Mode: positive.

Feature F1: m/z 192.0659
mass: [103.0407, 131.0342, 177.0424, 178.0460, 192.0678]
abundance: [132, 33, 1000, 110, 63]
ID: Tentative composition C10H10NO3+. The call may need more than this one scan. Confidence 0.81. Eluted at 97 s.
Fragment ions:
103.0407: C7H5N+•
177.0424: C9H7NO3+•

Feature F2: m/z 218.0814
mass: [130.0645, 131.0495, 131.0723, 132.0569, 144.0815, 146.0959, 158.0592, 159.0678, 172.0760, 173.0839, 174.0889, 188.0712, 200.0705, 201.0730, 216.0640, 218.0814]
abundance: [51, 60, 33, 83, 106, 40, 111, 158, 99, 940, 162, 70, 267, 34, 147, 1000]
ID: Tentatively 2-(1-methyl-4-oxoquinolin-2-yl)acetic acid, Cn1c(CC(=O)O)cc(=O)c2ccccc21 (C12H11NO3, [M+H]+). Likely class: Quinolines and derivatives. Confidence 0.54. Eluted at 100 s.
Fragment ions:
130.0645: C9H8N+ (C3H4O3 lost)
131.0495: C9H7O+ (C3H5NO2 lost)
144.0815: C10H10N+ (C2H2O3 lost)
146.0959: C10H12N+ (C2O3 lost)
158.0592: C10H8NO+ (C2H4O2 lost)
159.0678: C10H9NO+•
172.0760: C11H10NO+ (CH2O2 lost)
173.0839: C11H11NO+•
188.0712: C11H10NO2+ (CH2O lost)
200.0705: C12H10NO2+ (H2O lost)
218.0814: C12H12NO3+ (precursor)
Structure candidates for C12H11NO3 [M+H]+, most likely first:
54% 2-(1-methyl-4-oxoquinolin-2-yl)acetic acid, Cn1c(CC(=O)O)cc(=O)c2ccccc21
6% 2-(1-methyl-2-oxoquinolin-4-yl)acetic acid, Cn1c(=O)cc(CC(=O)O)c2ccccc21
40% none of these

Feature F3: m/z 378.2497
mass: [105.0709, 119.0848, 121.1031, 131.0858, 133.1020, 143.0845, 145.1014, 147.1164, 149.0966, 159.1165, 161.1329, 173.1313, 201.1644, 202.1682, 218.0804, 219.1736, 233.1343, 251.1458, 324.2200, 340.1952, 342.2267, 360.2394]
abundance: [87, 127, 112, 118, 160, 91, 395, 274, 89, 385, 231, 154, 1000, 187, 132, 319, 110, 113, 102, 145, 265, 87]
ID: Likely formula C18H35NO7 ([M+H]+, ion C18H36NO7+). A better scan would help confirm this. Confidence 0.80. Eluted at 106 s.
Fragment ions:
119.0848: C9H11+
131.0858: C10H11+
133.1020: C10H13+
143.0845: C11H11+
145.1014: C11H13+
147.1164: C11H15+
149.0966: C10H13O+
159.1165: C12H15+
161.1329: C12H17+
201.1644: C15H21+
219.1736: C15H23O+
342.2267: C18H32NO5+ (2 H2O lost)
360.2394: C18H34NO6+ (H2O lost)

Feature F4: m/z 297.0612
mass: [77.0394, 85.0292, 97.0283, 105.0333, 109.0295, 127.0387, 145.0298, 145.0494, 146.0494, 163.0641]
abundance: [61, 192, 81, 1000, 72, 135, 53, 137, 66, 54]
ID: By mass alone: 127.0387 C6H7O3+, 97.0283 C5H5O2+. Tentative formulas, best first: C10H13F3N2O3P+ (score 0.11, explains 78%). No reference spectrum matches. Eluted at 112 s.

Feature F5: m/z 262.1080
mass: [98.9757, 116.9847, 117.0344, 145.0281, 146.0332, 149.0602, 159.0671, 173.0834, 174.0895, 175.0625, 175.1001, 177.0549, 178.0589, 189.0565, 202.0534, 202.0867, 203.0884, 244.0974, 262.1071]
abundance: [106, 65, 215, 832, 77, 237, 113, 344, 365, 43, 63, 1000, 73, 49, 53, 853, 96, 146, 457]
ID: Losses from the precursor: H2O to 244.0974, C2H4O2 to 202.0867. Tentative formulas, best first: C14H16NO4+ (score 0.96, explains 59%). If right, neutral C14H15NO4, [M+H]+. Under C14H16NO4+: assigned ions: 244.0974 C14H14NO3+, 202.0867 C12H12NO2+, 177.0549 C10H9O3+, 149.0602 C9H9O2+, 145.0281 C9H5O2+, 117.0344 C8H5O+. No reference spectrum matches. Eluted at 143 s.

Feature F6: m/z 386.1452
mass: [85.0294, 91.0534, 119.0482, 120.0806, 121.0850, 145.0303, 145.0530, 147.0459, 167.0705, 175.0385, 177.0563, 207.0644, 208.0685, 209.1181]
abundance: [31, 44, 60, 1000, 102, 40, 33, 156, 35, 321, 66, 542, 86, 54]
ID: Tentative composition C17H24NO9+. Confidence 0.60. Eluted at 174 s.
Fragment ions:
91.0534: C7H7+
119.0482: C8H7O+
120.0806: C8H10N+
175.0385: C10H7O3+
207.0644: C11H11O4+
209.1181: C12H17O3+

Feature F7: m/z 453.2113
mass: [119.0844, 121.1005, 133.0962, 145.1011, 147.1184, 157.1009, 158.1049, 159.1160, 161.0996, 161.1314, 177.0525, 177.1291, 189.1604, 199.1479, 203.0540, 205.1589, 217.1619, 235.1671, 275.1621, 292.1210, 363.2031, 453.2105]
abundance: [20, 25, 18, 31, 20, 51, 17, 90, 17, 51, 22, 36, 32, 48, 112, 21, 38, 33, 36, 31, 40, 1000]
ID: Likely formula C21H34O9 ([M+Na]+, ion C21H34NaO9+). This ion alone may not settle the call. Confidence 0.75. Eluted at 175 s.
Fragment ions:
121.1005: C9H13+
145.1011: C11H13+
157.1009: C12H13+
159.1160: C12H15+
177.0525: C8H10NaO3+
199.1479: C15H19+
203.0540: C8H11O6+
205.1589: C14H21O+
235.1671: C13H24NaO2+
275.1621: C15H24NaO3+
453.2105: C21H34NaO9+ (precursor)

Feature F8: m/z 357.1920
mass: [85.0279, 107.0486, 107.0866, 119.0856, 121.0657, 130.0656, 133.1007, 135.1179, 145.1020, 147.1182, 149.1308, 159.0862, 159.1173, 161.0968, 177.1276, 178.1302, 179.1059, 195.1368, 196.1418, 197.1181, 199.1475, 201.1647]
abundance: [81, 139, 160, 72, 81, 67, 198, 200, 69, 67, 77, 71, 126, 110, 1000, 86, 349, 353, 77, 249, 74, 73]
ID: Likely formula C18H28O7 ([M+H]+, ion C18H29O7+). Confidence 0.80. Eluted at 194 s.
Fragment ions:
85.0279: C4H5O2+
107.0486: C7H7O+
119.0856: C9H11+
121.0657: C8H9O+
133.1007: C10H13+
145.1020: C11H13+
159.1173: C12H15+
161.0968: C11H13O+
177.1276: C12H17O+
179.1059: C11H15O2+
197.1181: C11H17O3+
199.1475: C15H19+
201.1647: C15H21+

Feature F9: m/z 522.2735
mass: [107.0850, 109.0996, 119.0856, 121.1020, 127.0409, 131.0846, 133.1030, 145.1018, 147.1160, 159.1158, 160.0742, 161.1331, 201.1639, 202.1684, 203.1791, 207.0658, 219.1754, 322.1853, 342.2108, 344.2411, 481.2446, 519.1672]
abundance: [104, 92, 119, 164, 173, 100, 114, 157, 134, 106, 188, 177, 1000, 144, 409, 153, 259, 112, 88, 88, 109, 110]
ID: By mass alone: 161.1331 C12H17+, 145.1018 C11H13+, 119.0856 C9H11+, 107.0850 C8H11+. No formula scored well. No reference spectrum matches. Eluted at 195 s.

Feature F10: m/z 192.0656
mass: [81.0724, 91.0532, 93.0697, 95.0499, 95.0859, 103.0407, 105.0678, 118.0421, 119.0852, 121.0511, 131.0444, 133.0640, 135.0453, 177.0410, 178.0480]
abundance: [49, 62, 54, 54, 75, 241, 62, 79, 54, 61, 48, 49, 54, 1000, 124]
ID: Tentative composition C10H10NO3+. The call may need more than this one scan. Eluted at 200 s.

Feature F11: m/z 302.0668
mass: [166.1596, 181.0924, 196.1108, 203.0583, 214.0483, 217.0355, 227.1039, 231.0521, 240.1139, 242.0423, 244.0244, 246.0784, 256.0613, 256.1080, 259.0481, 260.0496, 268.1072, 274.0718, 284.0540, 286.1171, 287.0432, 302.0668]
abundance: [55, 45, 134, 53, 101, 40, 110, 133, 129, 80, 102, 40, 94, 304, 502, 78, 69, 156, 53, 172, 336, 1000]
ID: Tentative composition C15H12NO6+. Confidence 0.57. Eluted at 210 s.
Fragment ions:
203.0583: C11H9NO3+•
231.0521: C12H9NO4+•
256.0613: C14H10NO4+ (CH2O2 lost)
259.0481: C13H9NO5+•
274.0718: C14H12NO5+ (CO lost)
287.0432: C14H9NO6+•
302.0668: C15H12NO6+ (precursor)
Structure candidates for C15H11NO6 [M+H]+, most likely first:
14% COc1c(O)cc2oc3cc(C)ncc3c(=O)c2c1C(=O)O
86% none of these

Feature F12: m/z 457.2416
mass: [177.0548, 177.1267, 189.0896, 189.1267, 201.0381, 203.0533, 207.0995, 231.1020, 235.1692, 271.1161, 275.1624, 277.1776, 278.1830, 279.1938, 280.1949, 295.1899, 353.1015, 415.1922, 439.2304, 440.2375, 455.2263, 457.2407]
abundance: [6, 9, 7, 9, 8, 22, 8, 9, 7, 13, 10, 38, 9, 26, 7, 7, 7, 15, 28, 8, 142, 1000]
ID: Likely formula C21H38O9 ([M+Na]+, ion C21H38NaO9+). Eluted at 218 s.

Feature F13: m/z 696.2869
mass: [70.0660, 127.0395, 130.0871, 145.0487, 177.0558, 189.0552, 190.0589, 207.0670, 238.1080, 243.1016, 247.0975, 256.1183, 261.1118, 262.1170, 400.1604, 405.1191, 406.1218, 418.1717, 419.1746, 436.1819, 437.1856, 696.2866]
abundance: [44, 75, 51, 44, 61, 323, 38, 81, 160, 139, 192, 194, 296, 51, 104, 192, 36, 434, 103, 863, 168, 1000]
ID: Likely formula C33H45NO15 ([M+H]+, ion C33H46NO15+). Confidence 0.73. Eluted at 250 s.
Fragment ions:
70.0660: C4H8N+
127.0395: C6H7O3+
130.0871: C6H12NO2+
145.0487: C6H9O4+
189.0552: C11H9O3+
238.1080: C12H16NO4+
243.1016: C15H15O3+
247.0975: C14H15O4+
256.1183: C12H18NO5+
261.1118: C15H17O4+
400.1604: C18H26NO9+
405.1191: C20H21O9+
418.1717: C18H28NO10+
436.1819: C18H30NO11+
696.2866: C33H46NO15+ (precursor)

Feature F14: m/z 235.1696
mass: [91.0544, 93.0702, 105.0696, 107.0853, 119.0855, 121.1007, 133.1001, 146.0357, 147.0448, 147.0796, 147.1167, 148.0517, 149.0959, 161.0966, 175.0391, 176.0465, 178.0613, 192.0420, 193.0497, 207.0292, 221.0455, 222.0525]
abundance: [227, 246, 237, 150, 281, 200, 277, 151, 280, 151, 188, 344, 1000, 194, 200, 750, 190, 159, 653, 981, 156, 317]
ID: Tentative composition C15H23O2+. Some main peaks are unassigned, so the spectrum may be mixed. Eluted at 269 s.

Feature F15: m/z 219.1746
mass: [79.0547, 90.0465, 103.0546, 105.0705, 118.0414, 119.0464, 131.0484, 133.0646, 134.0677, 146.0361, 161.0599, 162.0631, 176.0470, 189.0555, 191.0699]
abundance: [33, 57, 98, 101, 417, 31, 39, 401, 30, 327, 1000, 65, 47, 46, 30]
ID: Composition C15H23O+; not identified further. This ion alone may not settle the call. Some main peaks are unassigned, so the spectrum may be mixed. Eluted at 279 s.

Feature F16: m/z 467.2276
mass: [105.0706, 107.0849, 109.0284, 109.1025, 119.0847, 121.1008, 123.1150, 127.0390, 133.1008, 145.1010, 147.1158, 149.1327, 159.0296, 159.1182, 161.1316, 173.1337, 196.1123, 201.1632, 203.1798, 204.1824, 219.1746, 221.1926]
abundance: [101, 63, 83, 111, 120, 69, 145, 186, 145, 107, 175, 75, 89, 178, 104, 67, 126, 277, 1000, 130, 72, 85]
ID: Tentative composition C24H35O9+. A better scan would help confirm this. Confidence 0.77. Eluted at 292 s.
Fragment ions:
105.0706: C8H9+
107.0849: C8H11+
109.0284: C6H5O2+
119.0847: C9H11+
121.1008: C9H13+
127.0390: C6H7O3+
133.1008: C10H13+
145.1010: C11H13+
147.1158: C11H15+
149.1327: C11H17+
159.0296: C6H7O5+
161.1316: C12H17+
201.1632: C15H21+
203.1798: C15H23+
219.1746: C15H23O+

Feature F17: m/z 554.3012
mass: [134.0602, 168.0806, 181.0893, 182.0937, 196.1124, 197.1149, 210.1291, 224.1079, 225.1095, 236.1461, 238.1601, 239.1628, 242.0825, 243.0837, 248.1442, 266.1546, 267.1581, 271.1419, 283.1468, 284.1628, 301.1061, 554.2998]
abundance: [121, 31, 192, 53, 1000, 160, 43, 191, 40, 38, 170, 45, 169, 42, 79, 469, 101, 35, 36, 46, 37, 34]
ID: Likely formula C34H40N3O4 ([M]+, ion C34H40N3O4+). Confidence 0.74. Eluted at 306 s.
Fragment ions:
134.0602: C8H8NO+
181.0893: C13H11N+•
196.1124: C14H14N+
224.1079: C15H14NO+
248.1442: C18H18N+
266.1546: C18H20NO+
554.2998: C34H40N3O4+ (precursor)
Structure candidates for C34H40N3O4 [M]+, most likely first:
43% C[N+]1=C(C=CC=C2N(CCCCCC(=O)ON3C(=O)CCC3=O)c3ccccc3C2(C)C)C(C)(C)c2ccccc21
57% none of these

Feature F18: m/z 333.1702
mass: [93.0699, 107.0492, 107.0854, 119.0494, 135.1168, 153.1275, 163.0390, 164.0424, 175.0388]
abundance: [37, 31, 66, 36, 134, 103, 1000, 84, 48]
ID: [M+H]+ of C19H24O5; a weak lead is Marmin, CC(=CCOc1ccc2ccc(=O)oc2c1)CCC(O)C(C)(C)O or something close to it. Confidence 0.51. Eluted at 312 s.
Fragment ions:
107.0854: C8H11+
135.1168: C10H15+
153.1275: C10H17O+
163.0390: C9H7O3+
175.0388: C10H7O3+
Structure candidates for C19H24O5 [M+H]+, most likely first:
49% Marmin, CC(=CCOc1ccc2ccc(=O)oc2c1)CCC(O)C(C)(C)O
51% none of these

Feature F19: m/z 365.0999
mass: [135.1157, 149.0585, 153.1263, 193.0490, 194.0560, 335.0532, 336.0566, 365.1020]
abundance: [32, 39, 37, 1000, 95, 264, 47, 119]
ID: [M+Na]+ of C19H18O6; probably 6-Demethoxytangeretin, COc1ccc(-c2cc(=O)c3c(OC)cc(OC)c(OC)c3o2)cc1 or a near isomer. This ion alone may not settle the call. Confidence 0.88. Eluted at 332 s.
Fragment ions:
193.0490: C10H9O4+
335.0532: C17H12NaO6+ (C2H6 lost)
365.1020: C19H18NaO6+ (precursor)

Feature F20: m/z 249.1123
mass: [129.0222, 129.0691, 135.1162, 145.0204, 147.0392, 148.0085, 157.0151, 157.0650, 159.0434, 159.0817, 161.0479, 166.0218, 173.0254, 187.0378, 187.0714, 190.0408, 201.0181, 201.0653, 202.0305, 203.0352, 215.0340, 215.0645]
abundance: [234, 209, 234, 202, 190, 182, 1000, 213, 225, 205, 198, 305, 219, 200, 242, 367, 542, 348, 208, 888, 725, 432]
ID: By mass alone: 135.1162 C10H15+. No formula scored well. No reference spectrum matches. Eluted at 333 s.

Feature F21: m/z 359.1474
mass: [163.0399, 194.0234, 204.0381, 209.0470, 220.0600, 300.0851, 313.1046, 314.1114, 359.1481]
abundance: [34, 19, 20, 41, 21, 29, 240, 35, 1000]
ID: Likely formula C18H24O6 ([M+Na]+, ion C18H24NaO6+). This ion alone may not settle the call. Confidence 0.86. Eluted at 342 s.
Fragment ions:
313.1046: C16H18NaO5+ (C2H6O lost)
314.1114: C16H19NaO5+•
359.1481: C18H24NaO6+ (precursor)

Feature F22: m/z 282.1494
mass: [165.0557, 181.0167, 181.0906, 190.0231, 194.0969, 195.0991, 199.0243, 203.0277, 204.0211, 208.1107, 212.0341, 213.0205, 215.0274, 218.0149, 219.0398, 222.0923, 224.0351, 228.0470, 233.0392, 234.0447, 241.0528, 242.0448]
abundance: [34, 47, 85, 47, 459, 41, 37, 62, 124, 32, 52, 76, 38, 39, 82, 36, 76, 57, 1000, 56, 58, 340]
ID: Tentative composition C18H20NO2+. Some main peaks are unassigned, so the spectrum may be mixed. Eluted at 346 s.

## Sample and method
Source given for the study: food metagenome
Mass spectrometer: maXis
Preparation in this study: Standard ethanol extraction; C18 reversed-phase UHPLC; Bruker maXis Impact QTOF, positive polarity data-dependent LC-MS/MS.
Study design: Global FoodOmics survey of fruit and vegetable metabolomes from many different foods, extracted with ethanol and profiled by untargeted LC-MS/MS. Each food item is a separate sample, with blanks and a standard mix as controls.
Extract: ethanol
Method: dilution 1x
Data set: GFOP - Food - Plate16 fruit/veg
Tags: Global FoodOmics, GFOP, food, fruit, vegetable, metabolome
